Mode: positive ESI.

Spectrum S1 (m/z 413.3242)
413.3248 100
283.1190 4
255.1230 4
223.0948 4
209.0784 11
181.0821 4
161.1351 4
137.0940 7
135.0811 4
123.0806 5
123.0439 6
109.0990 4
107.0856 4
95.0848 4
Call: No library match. No formula scored well. Small ions: 107.0856 C8H11+, 95.0848 C7H11+. tR 6.1 min.

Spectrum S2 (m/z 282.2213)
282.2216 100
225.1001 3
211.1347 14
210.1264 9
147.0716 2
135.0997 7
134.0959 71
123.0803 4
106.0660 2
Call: C20H28N+; most likely C20H27N as [M+H]+. No structure assigned. This scan alone may not settle the call. Estimated probability 0.83. tR 6.2 min.
Fragment ions: 134.0959: C9H12N+ (C11H16 lost); 211.1347: C15H17N+•; 282.2216: C20H28N+ (precursor)
Structure candidates for C20H27N [M+H]+, most likely first: DBDPA, CC(C)(C)c1ccc(Nc2ccc(C(C)(C)C)cc2)cc1 (36%); N-phenyl-4-(2,4,4-trimethylpentan-2-yl)aniline, CC(C)(C)CC(C)(C)c1ccc(Nc2ccccc2)cc1 (20%); something else (44%)

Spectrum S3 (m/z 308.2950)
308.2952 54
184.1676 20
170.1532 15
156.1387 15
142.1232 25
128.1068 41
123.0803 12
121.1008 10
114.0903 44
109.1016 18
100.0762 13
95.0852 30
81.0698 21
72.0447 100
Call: Tentatively the lipid FA 18:2 amide of dimethylamine (C20H37NO, [M+H]+). Estimated probability 0.58. tR 6.2 min.
Fragment ions: 72.0447: C3H6NO+; 81.0698: C6H9+; 95.0852: C7H11+; 100.0762: C5H10NO+; 109.1016: C8H13+ (C12H25NO lost); 114.0903: C6H12NO+ (C14H26 lost); 121.1008: C9H13+ (C11H25NO lost); 128.1068: C7H14NO+ (C13H24 lost); 142.1232: C8H16NO+ (C12H22 lost); 156.1387: C9H18NO+ (C11H20 lost); 170.1532: C10H20NO+ (C10H18 lost); 308.2952: C20H38NO+ (precursor)

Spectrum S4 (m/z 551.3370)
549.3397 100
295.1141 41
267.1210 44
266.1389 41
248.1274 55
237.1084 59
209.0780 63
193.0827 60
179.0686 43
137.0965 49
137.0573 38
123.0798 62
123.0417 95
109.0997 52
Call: Ion formula C34H47O6+; adduct and structure open. This scan alone may not settle the call. tR 6.3 min.

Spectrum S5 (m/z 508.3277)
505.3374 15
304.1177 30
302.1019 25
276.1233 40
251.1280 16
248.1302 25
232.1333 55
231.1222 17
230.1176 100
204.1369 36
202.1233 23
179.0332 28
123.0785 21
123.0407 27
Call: Tentative composition C28H46NO7+. This scan alone may not settle the call. Estimated probability 0.73. tR 6.3 min.
Fragment ions: 179.0332: C9H7O4+; 202.1233: C13H16NO+; 230.1176: C14H16NO2+; 232.1333: C14H18NO2+; 251.1280: C14H19O4+; 276.1233: C15H18NO4+

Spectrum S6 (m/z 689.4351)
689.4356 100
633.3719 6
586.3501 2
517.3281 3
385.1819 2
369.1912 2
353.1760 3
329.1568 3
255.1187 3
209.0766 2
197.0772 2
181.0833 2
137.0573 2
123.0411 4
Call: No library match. No formula scored well. Neutral losses: C4H8 to 633.3719. tR 6.3 min.

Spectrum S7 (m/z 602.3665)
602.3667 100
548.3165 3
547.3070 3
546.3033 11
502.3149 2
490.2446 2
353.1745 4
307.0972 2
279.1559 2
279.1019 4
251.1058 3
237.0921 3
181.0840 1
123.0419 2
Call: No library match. No formula scored well. Neutral losses: C4H8 to 546.3033. tR 6.3 min.

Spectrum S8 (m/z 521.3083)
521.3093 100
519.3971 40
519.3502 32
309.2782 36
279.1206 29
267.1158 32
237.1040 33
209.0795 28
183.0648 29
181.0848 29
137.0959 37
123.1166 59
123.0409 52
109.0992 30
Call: C27H46NaO8+; most likely C27H46O8 as [M+Na]+. No structure assigned. This scan alone may not settle the call. Estimated probability 0.78. tR 6.4 min.
Fragment ions: 123.1166: C9H15+; 137.0959: C9H13O+; 181.0848: C10H13O3+; 183.0648: C9H11O4+; 279.1206: C13H20NaO5+; 309.2782: C20H37O2+; 521.3093: C27H46NaO8+ (precursor)

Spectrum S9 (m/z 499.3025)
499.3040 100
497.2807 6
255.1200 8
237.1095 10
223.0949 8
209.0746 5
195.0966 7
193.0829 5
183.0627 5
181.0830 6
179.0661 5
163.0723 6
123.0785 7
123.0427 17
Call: Tentative composition C28H44NaO6+. This scan alone may not settle the call. Estimated probability 0.71. tR 6.4 min.
Fragment ions: 163.0723: C8H12NaO2+; 181.0830: C8H14NaO3+; 183.0627: C7H12NaO4+; 193.0829: C9H14NaO3+; 237.1095: C11H18NaO4+; 255.1200: C11H20NaO5+; 499.3040: C28H44NaO6+ (precursor)

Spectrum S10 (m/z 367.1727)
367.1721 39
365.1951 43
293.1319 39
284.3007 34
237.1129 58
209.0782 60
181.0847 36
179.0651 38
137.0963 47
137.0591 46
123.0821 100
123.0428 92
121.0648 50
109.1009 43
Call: Tentative composition C17H28NaO7+. The call may need more than this one scan. tR 6.4 min.

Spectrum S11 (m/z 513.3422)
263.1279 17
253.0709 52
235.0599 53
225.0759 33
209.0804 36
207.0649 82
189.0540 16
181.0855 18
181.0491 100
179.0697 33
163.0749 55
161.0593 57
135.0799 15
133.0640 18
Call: C28H49O8+; most likely C28H48O8 as [M+H]+. No structure assigned. Estimated probability 0.86. tR 6.4 min.
Fragment ions: 133.0640: C9H9O+; 135.0799: C9H11O+; 161.0593: C10H9O2+; 163.0749: C10H11O2+; 179.0697: C10H11O3+; 181.0491: C9H9O4+; 181.0855: C10H13O3+; 189.0540: C11H9O3+; 207.0649: C11H11O4+; 209.0804: C11H13O4+; 225.0759: C11H13O5+; 235.0599: C12H11O5+; 253.0709: C12H13O6+; 263.1279: C15H19O4+

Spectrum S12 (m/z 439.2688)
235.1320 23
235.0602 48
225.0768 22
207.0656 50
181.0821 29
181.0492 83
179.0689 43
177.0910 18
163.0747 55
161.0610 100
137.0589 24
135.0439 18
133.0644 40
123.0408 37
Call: C24H39O7+; most likely C24H38O7 as [M+H]+. No structure assigned. Estimated probability 0.76. tR 6.4 min.
Fragment ions: 133.0644: C9H9O+; 135.0439: C8H7O2+; 137.0589: C8H9O2+; 163.0747: C10H11O2+; 177.0910: C11H13O2+; 181.0492: C9H9O4+; 207.0656: C11H11O4+; 235.0602: C12H11O5+; 235.1320: C14H19O3+

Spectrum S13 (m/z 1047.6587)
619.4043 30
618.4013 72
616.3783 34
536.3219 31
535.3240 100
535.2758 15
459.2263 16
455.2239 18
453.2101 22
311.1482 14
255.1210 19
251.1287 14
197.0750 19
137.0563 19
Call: Tentative composition C56H96NaO16+. Another ion of the same compound would help confirm this. tR 6.4 min.

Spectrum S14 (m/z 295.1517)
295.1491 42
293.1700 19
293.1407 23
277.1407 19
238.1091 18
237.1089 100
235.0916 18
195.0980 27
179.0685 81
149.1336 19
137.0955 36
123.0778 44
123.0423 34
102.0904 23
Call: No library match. No formula scored well. Neutral losses: H2O to 277.1407. tR 6.5 min.

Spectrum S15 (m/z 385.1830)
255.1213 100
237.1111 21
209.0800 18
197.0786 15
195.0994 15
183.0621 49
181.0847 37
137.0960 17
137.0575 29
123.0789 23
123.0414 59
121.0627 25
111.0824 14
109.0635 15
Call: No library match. No formula scored well. Small ions: 137.0960 C9H13O+. tR 6.6 min.

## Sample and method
Organism or sample type: Pyrenochaetopsis leptospora
Instrument: impact HD
Preparation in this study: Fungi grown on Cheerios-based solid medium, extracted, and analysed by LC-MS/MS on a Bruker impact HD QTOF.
Material: fungal culture extract
Medium: Cheerios-based medium
Data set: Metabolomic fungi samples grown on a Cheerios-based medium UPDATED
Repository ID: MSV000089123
